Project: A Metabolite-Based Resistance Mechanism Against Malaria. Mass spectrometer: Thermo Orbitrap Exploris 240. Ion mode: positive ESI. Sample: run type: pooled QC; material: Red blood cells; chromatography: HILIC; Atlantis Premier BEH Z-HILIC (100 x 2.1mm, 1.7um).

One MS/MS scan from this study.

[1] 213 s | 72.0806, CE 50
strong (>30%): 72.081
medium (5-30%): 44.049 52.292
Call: Likely formula C4H9N ([M+H]+, ion C4H10N+). A better scan would help confirm this. Confidence 0.79.
Assigned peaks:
- 44.049 C2H6N+ loss of C2H4
- 72.081 precursor
Candidates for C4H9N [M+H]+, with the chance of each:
- Pyrrolidine, C1CCNC1: 0.35
- 3-Buten-1-amine, C=CCCN: 0.04
- Cyclobutylamine, NC1CCC1: 0.03
- something else: 0.58
